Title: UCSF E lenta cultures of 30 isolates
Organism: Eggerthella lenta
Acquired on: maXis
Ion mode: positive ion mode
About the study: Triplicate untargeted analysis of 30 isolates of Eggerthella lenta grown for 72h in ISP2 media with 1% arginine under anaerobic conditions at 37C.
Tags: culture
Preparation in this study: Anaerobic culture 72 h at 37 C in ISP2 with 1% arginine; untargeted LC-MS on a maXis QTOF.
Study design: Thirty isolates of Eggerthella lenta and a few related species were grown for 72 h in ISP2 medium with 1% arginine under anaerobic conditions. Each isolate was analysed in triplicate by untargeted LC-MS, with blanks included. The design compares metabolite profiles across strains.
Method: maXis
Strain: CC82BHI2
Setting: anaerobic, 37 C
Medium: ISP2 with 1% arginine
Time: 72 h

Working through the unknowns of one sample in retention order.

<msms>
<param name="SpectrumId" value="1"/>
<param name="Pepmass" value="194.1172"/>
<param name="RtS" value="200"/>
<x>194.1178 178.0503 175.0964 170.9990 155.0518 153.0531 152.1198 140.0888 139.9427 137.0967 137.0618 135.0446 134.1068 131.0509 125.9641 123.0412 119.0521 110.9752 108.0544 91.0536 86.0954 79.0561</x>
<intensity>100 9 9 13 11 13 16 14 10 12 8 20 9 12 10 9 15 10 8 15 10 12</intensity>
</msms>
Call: Losses from the precursor: C3H9N to 135.0446. Tentative composition C11H16NO2+.

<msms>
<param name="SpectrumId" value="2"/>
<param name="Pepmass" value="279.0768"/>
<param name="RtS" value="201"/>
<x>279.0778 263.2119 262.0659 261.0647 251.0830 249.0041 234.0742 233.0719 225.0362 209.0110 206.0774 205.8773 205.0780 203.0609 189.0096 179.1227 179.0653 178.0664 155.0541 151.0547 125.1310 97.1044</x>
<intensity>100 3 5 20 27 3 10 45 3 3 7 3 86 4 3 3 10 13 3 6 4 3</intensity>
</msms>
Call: Losses from the precursor: CO to 251.0830, CH2O2 to 233.0719. Ion formula C16H11N2O3+; adduct and structure open. A better scan would help confirm this.

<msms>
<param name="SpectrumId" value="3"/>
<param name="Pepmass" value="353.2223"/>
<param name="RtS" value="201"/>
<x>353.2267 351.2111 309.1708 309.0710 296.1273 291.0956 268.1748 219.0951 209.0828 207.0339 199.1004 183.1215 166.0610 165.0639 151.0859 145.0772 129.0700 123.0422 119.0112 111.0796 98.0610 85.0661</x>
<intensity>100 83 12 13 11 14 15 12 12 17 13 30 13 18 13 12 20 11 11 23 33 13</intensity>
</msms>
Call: By mass alone: 129.0700 C10H9+, 98.0610 C5H8NO+.

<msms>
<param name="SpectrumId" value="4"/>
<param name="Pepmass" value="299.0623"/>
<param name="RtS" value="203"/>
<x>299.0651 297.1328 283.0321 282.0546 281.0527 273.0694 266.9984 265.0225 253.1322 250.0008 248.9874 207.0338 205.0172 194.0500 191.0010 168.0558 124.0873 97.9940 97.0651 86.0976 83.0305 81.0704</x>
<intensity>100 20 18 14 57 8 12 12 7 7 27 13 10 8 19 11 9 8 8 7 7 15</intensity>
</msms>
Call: Losses from the precursor: H2O to 281.0527. By mass alone: 86.0976 C5H12N+, 81.0704 C6H9+.

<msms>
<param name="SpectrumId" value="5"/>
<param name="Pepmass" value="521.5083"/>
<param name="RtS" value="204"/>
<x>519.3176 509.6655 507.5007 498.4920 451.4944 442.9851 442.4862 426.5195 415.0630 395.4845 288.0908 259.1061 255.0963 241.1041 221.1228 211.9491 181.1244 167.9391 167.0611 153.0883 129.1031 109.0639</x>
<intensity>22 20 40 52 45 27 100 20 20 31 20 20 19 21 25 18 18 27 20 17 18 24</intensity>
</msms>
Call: By mass alone: 129.1031 C6H13N2O+.

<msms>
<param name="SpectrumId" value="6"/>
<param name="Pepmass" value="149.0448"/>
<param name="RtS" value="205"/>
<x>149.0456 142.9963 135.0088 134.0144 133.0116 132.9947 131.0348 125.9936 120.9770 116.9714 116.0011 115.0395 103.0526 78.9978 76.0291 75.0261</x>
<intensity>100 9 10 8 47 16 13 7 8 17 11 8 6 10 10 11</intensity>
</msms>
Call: Losses from the precursor: H2O to 131.0348. Tentative composition C5H9O5+. Much of the strong signal is not assigned to this ion.

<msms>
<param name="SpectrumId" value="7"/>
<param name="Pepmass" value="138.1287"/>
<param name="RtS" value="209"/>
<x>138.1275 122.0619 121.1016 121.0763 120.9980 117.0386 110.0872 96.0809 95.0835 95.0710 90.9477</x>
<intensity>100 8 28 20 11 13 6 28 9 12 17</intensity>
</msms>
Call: Losses from the precursor: NH3 to 121.1016, C3H6 to 96.0809. Tentative composition C9H16N+. May be an in-source fragment.

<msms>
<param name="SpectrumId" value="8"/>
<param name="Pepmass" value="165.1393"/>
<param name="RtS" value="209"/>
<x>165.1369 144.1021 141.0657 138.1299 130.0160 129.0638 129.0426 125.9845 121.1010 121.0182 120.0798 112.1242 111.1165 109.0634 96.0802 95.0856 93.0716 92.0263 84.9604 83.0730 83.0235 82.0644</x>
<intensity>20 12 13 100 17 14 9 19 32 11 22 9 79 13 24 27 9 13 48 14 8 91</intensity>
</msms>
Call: Ion formula C10H17N2+; adduct and structure open. A better scan would help confirm this.

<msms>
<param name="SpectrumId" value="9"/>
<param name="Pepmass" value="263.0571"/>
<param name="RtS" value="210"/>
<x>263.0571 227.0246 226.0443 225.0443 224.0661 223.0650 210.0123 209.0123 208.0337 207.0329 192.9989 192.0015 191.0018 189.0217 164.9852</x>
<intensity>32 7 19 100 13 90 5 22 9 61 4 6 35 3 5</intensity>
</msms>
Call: Reads as siloxane background ion. (p = 0.95)

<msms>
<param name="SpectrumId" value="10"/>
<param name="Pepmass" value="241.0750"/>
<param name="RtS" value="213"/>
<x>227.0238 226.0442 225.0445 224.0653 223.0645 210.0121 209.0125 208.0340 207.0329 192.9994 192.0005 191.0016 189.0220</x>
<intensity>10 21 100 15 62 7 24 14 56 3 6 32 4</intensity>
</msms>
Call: Reads as siloxane background ion. (p = 0.95)

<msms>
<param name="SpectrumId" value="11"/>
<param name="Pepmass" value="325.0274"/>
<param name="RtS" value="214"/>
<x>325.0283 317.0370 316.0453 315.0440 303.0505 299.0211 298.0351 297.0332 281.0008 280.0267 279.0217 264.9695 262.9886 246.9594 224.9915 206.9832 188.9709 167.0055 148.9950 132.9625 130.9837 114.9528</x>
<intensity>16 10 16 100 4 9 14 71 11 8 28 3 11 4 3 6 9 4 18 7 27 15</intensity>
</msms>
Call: Likely calcium adduct ion: CaC9H17O8S+. (p = 0.61)

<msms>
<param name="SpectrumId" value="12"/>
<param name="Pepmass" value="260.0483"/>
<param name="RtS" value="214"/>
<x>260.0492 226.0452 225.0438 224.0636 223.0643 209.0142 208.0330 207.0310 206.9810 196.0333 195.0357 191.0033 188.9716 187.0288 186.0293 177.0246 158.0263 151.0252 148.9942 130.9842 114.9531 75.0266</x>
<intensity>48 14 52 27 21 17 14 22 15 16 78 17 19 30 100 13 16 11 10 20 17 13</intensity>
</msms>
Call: Reads as metal adduct ion. (p = 0.54)

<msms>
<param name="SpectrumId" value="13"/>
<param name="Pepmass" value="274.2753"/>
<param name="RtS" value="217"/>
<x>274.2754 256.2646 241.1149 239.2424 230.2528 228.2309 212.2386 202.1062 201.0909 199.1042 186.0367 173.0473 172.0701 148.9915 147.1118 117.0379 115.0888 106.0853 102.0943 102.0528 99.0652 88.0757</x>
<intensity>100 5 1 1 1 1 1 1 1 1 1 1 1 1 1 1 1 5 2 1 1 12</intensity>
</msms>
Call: Losses from the precursor: H2O to 256.2646. Tentatively Lauryldiethanolamine, CCCCCCCCCCCCN(CCO)CCO or a related isomer (C16H35NO2, [M+H]+). (p = 0.52).
Candidates, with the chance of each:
- Palmitic acid, CCCCCCCCCCCCCCCC(=O)O as [M+NH4]+ 0.30
- Lauryldiethanolamine, CCCCCCCCCCCCN(CCO)CCO as [M+H]+ 0.30
- other 0.40

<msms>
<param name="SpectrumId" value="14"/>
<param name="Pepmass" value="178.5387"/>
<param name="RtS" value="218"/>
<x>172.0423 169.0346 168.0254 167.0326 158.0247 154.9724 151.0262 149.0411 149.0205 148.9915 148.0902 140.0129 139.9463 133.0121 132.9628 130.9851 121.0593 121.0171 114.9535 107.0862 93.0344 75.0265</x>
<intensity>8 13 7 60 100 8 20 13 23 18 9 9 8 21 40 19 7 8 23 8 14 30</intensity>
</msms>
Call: No confident match or formula.

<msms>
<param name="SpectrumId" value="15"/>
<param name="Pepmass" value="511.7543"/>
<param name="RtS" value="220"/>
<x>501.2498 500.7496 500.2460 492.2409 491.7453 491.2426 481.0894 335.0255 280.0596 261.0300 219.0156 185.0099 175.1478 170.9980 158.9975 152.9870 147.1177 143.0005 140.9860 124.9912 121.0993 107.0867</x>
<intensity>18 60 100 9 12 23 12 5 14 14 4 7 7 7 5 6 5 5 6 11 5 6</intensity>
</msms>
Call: By mass alone: 147.1177 C11H15+, 107.0867 C8H11+.

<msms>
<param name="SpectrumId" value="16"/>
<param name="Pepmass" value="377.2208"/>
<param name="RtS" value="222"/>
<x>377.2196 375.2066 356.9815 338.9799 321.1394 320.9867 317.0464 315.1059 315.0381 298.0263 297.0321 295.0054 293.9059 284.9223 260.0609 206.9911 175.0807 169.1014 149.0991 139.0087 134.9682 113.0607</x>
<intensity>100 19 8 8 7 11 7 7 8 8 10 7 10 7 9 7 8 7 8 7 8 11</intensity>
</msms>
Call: Tentative composition C22H30N2NaO2+. This ion alone may not settle the call.

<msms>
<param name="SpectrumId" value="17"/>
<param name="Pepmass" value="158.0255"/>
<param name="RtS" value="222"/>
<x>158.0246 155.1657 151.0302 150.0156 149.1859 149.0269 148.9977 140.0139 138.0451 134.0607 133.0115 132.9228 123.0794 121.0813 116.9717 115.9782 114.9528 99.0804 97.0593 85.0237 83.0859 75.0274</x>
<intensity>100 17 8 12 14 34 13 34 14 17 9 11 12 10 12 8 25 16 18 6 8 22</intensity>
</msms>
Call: Losses from the precursor: H2O to 140.0139, C3H6 to 115.9782.

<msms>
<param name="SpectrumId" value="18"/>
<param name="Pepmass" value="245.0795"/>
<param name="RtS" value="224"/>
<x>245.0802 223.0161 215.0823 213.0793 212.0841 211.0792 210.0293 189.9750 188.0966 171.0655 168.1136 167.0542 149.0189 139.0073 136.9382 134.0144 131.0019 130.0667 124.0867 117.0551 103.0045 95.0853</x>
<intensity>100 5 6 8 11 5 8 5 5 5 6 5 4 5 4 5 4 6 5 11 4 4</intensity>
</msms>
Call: Tentative composition C12H14NaO4+. A better scan would help confirm this.

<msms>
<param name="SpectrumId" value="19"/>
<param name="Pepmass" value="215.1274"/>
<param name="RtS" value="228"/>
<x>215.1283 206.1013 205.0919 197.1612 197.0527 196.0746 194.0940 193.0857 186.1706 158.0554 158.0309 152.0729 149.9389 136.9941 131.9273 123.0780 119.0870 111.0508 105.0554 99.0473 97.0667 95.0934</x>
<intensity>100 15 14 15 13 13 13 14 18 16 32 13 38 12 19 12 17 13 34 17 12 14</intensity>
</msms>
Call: Tentative composition C11H19O4+. The call may need more than this one scan. Much of the strong signal is not assigned to this ion.

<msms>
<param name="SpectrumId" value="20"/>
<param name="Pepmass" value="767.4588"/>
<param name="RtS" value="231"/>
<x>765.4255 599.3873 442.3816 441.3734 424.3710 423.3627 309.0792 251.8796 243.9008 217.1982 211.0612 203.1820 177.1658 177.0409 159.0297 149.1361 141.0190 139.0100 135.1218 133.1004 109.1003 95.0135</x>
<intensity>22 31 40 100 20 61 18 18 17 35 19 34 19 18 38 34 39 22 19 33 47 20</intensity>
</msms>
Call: Ion formula C41H67O13+; adduct and structure open.

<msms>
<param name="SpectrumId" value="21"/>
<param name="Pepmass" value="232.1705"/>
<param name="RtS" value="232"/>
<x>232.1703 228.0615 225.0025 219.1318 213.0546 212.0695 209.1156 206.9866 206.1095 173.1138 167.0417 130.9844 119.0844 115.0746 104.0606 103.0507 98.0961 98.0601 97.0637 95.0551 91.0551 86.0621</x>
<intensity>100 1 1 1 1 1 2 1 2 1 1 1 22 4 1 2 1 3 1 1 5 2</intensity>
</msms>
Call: Tentative composition C15H22NO+.

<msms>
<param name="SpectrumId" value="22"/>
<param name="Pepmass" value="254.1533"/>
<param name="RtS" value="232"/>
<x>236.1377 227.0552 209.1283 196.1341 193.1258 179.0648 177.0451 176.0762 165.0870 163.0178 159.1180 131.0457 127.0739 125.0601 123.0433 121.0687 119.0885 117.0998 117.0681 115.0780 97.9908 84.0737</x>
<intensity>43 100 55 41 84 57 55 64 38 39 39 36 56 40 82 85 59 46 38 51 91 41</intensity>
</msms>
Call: By mass alone: 159.1180 C12H15+.
